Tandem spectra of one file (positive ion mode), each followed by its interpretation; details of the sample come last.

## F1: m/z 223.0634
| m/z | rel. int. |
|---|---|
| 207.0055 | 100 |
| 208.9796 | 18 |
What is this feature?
Reads as siloxane background ion. This scan alone may not settle the call. It comes off at 4.9 min.

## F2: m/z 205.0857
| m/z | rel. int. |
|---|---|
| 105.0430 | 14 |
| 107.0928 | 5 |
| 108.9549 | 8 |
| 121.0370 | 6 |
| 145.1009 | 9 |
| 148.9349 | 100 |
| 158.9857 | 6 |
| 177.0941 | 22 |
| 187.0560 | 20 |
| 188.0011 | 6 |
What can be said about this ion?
Ion formula probably C12H13O3+. This scan alone may not settle the call. Some main peaks are unassigned, so the spectrum may be mixed. It comes off at 4.5 min.

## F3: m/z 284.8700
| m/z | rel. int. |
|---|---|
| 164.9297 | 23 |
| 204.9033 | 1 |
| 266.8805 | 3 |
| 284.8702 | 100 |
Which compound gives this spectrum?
Reads as inorganic or metal-containing ion. It comes off at 4.7 min.

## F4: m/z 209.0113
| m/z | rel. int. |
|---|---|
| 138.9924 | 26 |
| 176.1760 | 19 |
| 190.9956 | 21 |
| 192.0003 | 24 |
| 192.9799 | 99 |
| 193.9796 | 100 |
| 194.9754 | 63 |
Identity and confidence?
Reads as inorganic or metal-containing ion. It comes off at 5.3 min.

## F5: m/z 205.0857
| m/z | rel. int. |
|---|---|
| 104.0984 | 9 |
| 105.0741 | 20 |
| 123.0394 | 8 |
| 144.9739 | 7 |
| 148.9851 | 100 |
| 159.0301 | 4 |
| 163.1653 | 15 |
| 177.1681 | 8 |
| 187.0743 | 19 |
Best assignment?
Ion formula probably C12H13O3+. This scan alone may not settle the call. Some main peaks are unassigned, so the spectrum may be mixed. It comes off at 4.8 min.

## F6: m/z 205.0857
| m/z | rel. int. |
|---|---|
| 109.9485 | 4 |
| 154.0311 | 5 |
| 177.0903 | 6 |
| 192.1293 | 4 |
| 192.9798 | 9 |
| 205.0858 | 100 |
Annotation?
Ion formula probably C12H13O3+. This scan alone may not settle the call. It comes off at 5.2 min.

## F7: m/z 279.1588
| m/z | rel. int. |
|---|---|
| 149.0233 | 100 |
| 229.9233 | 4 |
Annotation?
C16H23O4+; most likely C16H22O4 as [M+H]+. No structure assigned. Class: Benzene and substituted derivatives. It comes off at 4.5 min.
Peak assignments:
- 149.0233 C8H5O3+
Structure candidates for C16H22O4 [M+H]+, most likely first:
- Dibutyl phthalate, CCCCOC(=O)c1ccccc1C(=O)OCCCC: 0.30
- MEHP, CCCCC(CC)COC(=O)c1ccccc1C(=O)O: 0.11
- Diisobutyl phthalate, CC(C)COC(=O)c1ccccc1C(=O)OCC(C)C: 0.10
- Octyl hydrogen phthalate, CCCCCCCCOC(=O)c1ccccc1C(=O)O: 0.06
- something else: 0.43

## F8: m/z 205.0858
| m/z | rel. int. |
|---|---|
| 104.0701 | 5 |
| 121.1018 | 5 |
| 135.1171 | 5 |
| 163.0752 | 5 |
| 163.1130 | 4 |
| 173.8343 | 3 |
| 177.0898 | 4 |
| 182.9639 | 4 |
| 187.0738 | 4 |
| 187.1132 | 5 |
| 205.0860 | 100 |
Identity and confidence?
Ion formula probably C12H13O3+. It comes off at 4.6 min.

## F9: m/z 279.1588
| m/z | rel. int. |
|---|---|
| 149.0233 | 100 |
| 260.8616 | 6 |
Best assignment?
C16H23O4+; most likely C16H22O4 as [M+H]+. No structure assigned. Class: Benzene and substituted derivatives. It comes off at 4.2 min.
Peak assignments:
- 149.0233 C8H5O3+
Structure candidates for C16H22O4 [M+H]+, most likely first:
- Dibutyl phthalate, CCCCOC(=O)c1ccccc1C(=O)OCCCC: 0.26
- Octyl hydrogen phthalate, CCCCCCCCOC(=O)c1ccccc1C(=O)O: 0.07
- Diisobutyl phthalate, CC(C)COC(=O)c1ccccc1C(=O)OCC(C)C: 0.06
- something else: 0.61

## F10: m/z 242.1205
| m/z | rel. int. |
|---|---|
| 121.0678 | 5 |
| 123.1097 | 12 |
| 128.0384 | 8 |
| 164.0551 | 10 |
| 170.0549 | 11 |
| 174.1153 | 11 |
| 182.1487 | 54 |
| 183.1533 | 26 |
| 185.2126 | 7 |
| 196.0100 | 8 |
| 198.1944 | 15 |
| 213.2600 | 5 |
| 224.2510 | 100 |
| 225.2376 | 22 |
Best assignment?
Ion formula probably C12H20NO2S+. This scan alone may not settle the call. Some main peaks are unassigned, so the spectrum may be mixed. It comes off at 5.1 min.

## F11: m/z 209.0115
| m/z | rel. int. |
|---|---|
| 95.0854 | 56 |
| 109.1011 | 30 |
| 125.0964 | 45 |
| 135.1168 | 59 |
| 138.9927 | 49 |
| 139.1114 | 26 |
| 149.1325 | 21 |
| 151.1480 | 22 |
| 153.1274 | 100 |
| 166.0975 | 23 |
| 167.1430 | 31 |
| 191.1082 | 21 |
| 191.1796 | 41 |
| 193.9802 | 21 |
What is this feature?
Reads as inorganic or metal-containing ion. This scan alone may not settle the call. It comes off at 5.1 min.

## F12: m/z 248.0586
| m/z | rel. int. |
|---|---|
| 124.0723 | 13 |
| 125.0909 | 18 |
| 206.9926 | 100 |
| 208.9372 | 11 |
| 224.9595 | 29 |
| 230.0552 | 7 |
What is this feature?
Reads as siloxane background ion. This scan alone may not settle the call. It comes off at 5.3 min.

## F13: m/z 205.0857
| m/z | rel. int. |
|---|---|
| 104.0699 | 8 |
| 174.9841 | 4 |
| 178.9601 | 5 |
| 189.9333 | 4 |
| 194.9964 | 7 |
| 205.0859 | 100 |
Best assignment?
Ion formula probably C12H13O3+. This scan alone may not settle the call. It comes off at 5.0 min.

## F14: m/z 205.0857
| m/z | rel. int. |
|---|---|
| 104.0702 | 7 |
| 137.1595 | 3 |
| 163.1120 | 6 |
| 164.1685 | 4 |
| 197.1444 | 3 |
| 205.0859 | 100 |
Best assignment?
Ion formula probably C12H13O3+. This scan alone may not settle the call. It comes off at 4.4 min.

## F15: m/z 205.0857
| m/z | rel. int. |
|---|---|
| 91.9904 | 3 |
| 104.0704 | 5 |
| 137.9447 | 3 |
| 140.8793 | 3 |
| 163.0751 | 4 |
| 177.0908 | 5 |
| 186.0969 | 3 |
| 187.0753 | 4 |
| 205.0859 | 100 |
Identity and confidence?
Ion formula probably C12H13O3+. It comes off at 4.8 min.
Peak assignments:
- 163.0751 C10H11O2+
- 177.0908 C11H13O2+
- 187.0753 C12H11O2+
- 205.0859 precursor
Structure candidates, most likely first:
- 7,8-dihydroxy-3,5,7-trimethyl-8H-isochromen-6-one, CC1=CC2=C(C)C(=O)C(C)(O)C(O)C2=CO1 as [M+H-H2O]+: 0.16
- 4-ethenyl-6-methyl-3,4-dihydro-2H-chromene-5,8-dione, C=CC1CCOC2=C1C(=O)C(C)=CC2=O as [M+H]+: 0.10
- 3-acetyl-2-propanoylbenzaldehyde, CCC(=O)c1c(C=O)cccc1C(C)=O as [M+H]+: 0.04
- something else: 0.70

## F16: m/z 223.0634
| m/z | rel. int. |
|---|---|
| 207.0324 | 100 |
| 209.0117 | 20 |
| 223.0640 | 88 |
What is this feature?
Reads as siloxane background ion. It comes off at 4.9 min.

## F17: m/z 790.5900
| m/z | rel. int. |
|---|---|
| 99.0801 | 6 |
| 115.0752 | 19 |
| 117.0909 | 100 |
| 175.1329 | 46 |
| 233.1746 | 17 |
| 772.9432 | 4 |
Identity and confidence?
Likely CC(O)COC(C)COC(C)COC(C)COC(C)COC(C)COC(C)COC(C)COC(C)COC(C)COC(C)COC(C)COC(C)CO (C39H80O14, [M+NH4]+). Class: Organooxygen compounds. It comes off at 4.8 min.
Peak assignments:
- 99.0801 C6H11O+
- 115.0752 C6H11O2+
- 117.0909 C6H13O2+
- 175.1329 C9H19O3+
- 233.1746 C12H25O4+
Structure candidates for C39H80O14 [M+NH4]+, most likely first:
- CC(O)COC(C)COC(C)COC(C)COC(C)COC(C)COC(C)COC(C)COC(C)COC(C)COC(C)COC(C)COC(C)CO: 0.75
- something else: 0.25

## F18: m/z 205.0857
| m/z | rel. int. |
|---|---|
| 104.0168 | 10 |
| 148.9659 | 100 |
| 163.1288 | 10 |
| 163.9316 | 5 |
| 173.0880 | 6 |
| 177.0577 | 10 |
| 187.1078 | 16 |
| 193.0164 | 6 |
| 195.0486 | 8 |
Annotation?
Ion formula probably C12H13O3+. This scan alone may not settle the call. Some main peaks are unassigned, so the spectrum may be mixed. It comes off at 5.0 min.

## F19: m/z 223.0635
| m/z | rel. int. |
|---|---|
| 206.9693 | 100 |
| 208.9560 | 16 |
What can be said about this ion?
Reads as siloxane background ion. This scan alone may not settle the call. It comes off at 5.0 min.

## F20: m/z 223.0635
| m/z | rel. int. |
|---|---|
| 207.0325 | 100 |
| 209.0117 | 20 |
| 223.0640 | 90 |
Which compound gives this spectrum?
Reads as siloxane background ion. It comes off at 5.0 min.

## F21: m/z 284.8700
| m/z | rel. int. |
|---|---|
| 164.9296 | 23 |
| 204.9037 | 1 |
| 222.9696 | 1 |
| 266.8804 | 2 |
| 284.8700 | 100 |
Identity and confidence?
Reads as inorganic or metal-containing ion. It comes off at 4.5 min.

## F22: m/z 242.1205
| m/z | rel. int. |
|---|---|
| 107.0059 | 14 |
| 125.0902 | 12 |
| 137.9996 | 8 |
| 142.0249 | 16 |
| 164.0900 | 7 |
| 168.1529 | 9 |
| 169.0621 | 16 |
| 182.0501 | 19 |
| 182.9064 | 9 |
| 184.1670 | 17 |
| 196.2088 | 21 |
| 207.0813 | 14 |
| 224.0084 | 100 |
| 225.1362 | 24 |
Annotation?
Ion formula probably C12H20NO2S+. This scan alone may not settle the call. Some main peaks are unassigned, so the spectrum may be mixed. It comes off at 4.8 min.

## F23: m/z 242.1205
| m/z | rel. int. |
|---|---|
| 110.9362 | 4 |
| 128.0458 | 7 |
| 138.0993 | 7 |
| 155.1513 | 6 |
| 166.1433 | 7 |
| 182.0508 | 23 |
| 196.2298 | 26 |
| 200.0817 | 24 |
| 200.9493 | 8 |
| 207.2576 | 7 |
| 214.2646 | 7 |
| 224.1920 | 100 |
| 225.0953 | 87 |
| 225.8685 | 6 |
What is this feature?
Ion formula probably C12H20NO2S+. Some main peaks are unassigned, so the spectrum may be mixed. It comes off at 4.5 min.

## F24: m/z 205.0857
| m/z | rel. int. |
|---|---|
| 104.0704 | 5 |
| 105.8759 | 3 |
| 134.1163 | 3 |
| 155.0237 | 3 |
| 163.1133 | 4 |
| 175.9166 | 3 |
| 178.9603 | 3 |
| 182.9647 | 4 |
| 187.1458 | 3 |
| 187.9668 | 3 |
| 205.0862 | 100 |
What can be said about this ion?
Ion formula probably C12H13O3+. This scan alone may not settle the call. It comes off at 4.3 min.

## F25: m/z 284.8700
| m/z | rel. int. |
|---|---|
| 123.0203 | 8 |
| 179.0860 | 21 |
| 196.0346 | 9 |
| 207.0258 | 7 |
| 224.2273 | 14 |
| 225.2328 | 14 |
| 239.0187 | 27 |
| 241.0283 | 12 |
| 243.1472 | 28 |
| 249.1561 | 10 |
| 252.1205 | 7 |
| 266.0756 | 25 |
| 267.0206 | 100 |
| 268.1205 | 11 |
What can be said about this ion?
Reads as inorganic or metal-containing ion. This scan alone may not settle the call. It comes off at 4.7 min.

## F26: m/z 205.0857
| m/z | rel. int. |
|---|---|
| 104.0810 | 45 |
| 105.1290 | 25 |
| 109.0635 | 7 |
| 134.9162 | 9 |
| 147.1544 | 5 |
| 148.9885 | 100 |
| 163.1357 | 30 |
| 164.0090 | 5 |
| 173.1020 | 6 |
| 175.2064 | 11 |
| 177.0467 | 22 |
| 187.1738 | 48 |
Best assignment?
Ion formula probably C12H13O3+. This scan alone may not settle the call. Some main peaks are unassigned, so the spectrum may be mixed. It comes off at 4.3 min.

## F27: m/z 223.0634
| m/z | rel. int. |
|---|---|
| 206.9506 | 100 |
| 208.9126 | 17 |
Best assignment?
Reads as siloxane background ion. This scan alone may not settle the call. It comes off at 5.2 min.

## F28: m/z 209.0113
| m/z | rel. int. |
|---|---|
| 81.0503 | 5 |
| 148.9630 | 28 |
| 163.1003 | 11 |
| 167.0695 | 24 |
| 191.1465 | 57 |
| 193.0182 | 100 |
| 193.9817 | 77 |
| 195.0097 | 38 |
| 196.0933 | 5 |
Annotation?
Reads as inorganic or metal-containing ion. This scan alone may not settle the call. It comes off at 5.3 min.

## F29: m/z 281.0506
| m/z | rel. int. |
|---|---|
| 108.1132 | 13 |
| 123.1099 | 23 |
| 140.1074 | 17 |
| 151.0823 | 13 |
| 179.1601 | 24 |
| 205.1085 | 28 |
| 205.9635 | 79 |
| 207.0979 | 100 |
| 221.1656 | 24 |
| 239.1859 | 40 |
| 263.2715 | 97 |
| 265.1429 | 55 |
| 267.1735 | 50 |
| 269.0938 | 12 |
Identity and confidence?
No confident formula. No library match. It comes off at 5.2 min.

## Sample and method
Instrument: LTQ Velos ETD
Run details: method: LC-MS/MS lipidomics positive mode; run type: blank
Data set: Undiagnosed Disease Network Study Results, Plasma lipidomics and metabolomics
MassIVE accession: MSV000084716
